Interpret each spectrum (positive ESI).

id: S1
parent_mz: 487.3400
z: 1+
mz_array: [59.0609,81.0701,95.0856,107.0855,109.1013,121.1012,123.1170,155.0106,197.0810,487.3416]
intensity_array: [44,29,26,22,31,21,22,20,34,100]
ion: [null,"C6H9+","C7H11+","C8H11+","C8H13+","C9H13+","C9H15+",null,"C10H13O4+","C28H48NaO5+ (precursor)"]
Interpretation: Best ion formula, uncertain: C28H48NaO5+. This ion alone may not settle the call. Estimated probability 0.56. Eluted at 5.6 min.

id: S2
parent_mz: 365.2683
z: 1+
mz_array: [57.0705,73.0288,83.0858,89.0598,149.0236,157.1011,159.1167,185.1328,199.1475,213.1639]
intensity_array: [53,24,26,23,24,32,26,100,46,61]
ion: ["C4H9+","C3H5O2+","C6H11+",null,"C8H5O3+","C12H13+","C12H15+","C14H17+","C15H19+",null]
Interpretation: Best ion formula, uncertain: C22H37O4+. Estimated probability 0.55. Eluted at 5.8 min.

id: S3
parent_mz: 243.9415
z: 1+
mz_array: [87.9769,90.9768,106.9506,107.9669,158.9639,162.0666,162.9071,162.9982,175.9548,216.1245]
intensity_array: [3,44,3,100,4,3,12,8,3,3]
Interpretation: Reads as inorganic or metal-containing ion. Estimated probability 0.80. Eluted at 7.0 min.

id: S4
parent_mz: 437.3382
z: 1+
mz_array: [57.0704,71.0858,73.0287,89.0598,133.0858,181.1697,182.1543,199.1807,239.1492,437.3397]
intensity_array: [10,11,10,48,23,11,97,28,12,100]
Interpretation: Composition C28H46NaO2+; not identified further. This ion alone may not settle the call. Eluted at 6.0 min.

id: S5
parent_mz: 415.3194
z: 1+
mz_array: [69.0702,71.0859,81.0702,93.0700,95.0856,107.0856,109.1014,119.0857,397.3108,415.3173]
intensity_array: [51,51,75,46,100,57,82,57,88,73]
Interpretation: Losses from the precursor: H2O to 397.3108. By mass alone: 119.0857 C9H11+, 109.1014 C8H13+, 107.0856 C8H11+, 95.0856 C7H11+, 93.0700 C7H9+, 81.0702 C6H9+, 71.0859 C5H11+, 69.0702 C5H9+. Eluted at 5.4 min.

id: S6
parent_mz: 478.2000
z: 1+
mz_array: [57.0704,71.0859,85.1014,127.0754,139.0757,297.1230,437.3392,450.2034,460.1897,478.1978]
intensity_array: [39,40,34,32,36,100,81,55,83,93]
ion: ["C4H9+","C5H11+","C6H13+","C7H11O2+","C8H11O2+","C17H17N2O3+",null,"C25H28N3O5+ (CO lost)","C26H26N3O5+ (H2O lost)","C26H28N3O6+ (precursor)"]
Interpretation: Best ion formula, uncertain: C26H28N3O6+. Estimated probability 0.73. Eluted at 6.0 min.

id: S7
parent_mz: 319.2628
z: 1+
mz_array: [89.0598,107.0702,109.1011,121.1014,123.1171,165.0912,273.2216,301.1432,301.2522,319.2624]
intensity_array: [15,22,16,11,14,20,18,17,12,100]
ion: [null,null,"C8H13+","C9H13+","C9H15+",null,null,null,"C19H34NaO+ (H2O lost)","C19H36NaO2+ (precursor)"]
Interpretation: Best ion formula, uncertain: C19H36NaO2+. This ion alone may not settle the call. Estimated probability 0.90. Eluted at 5.7 min.

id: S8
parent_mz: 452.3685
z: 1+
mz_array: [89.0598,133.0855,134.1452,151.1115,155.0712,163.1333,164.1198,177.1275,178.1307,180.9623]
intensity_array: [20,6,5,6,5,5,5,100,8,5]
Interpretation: By mass alone: 163.1333 C8H19O3+, 155.0712 C8H11O3+, 89.0598 C4H9O2+. Commonly read as 89.0598 (polyethylene glycol unit), though other structures fit. Eluted at 6.2 min.

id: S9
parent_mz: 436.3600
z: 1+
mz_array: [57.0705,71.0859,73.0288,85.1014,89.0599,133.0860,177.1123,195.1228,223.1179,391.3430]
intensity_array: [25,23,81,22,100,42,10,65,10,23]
ion: ["C4H9+","C5H11+","C3H5O2+","C6H13+",null,null,null,"C8H19O5+","C9H19O6+","C22H47O5+ (CH3NO lost)"]
Interpretation: Likely formula C23H46O6 ([M+NH4]+, ion C23H50NO6+). Likely class: Carboxylic acids and derivatives. Estimated probability 0.90. Eluted at 5.8 min.
Ranked candidates for C23H46O6 [M+NH4]+: CCCCCCCCCCCCCCOCCOCCOCCOCCOC=O (in silico): 21% | something else: 79%

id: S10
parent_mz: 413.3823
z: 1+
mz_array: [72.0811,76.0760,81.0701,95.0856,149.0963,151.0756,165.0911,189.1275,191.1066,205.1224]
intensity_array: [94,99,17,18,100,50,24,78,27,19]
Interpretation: By mass alone: 95.0856 C7H11+, 81.0701 C6H9+, 76.0760 C3H10NO+, 72.0811 C4H10N+. Eluted at 5.6 min.

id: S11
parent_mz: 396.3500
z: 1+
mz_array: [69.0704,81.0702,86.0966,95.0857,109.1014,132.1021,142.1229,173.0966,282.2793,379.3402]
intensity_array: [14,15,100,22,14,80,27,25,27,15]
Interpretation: By mass alone: 109.1014 C8H13+, 95.0857 C7H11+, 86.0966 C5H12N+, 81.0702 C6H9+, 69.0704 C5H9+. Commonly read as 86.0966 (leucine or isoleucine immonium), though other structures fit. Eluted at 5.8 min.

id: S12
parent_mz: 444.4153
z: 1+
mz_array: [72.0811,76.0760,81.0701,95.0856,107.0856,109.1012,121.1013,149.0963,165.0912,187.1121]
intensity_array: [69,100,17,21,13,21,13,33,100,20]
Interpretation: By mass alone: 121.1013 C9H13+, 109.1012 C8H13+, 107.0856 C8H11+, 95.0856 C7H11+, 81.0701 C6H9+, 76.0760 C3H10NO+, 72.0811 C4H10N+. Eluted at 5.5 min.

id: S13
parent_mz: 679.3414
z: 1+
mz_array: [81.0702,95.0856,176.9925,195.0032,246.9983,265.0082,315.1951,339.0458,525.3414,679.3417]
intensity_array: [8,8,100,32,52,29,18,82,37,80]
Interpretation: By mass alone: 95.0856 C7H11+, 81.0702 C6H9+. Eluted at 5.5 min.

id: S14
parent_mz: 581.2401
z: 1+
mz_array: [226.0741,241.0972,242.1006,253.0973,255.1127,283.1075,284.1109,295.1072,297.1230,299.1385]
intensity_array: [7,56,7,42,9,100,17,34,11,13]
ion: [null,"C14H13N2O2+",null,"C15H13N2O2+","C15H15N2O2+","C16H15N2O3+",null,"C17H15N2O3+","C17H17N2O3+","C17H19N2O3+"]
Interpretation: Best ion formula, uncertain: C33H33N4O6+. Estimated probability 0.56. Eluted at 5.9 min.

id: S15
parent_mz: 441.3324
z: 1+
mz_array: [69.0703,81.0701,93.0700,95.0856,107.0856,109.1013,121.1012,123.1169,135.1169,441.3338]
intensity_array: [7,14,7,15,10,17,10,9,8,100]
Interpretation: Formula candidates: C24H45N2O5+ 0.56. If C24H45N2O5+: assigned ions: 135.1169 C10H15+, 123.1169 C9H15+, 121.1012 C9H13+, 109.1013 C8H13+, 107.0856 C8H11+, 95.0856 C7H11+, 93.0700 C7H9+, 81.0701 C6H9+, 69.0703 C5H9+. Eluted at 5.4 min.

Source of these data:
Organism or sample type: Rattus norvegicus
MS platform: Q Exactive
Preparation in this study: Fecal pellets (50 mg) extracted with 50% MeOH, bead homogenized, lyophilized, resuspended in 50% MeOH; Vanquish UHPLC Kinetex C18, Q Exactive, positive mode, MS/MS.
Sample metadata: material: feces
Project: ONR RatStudy
Repository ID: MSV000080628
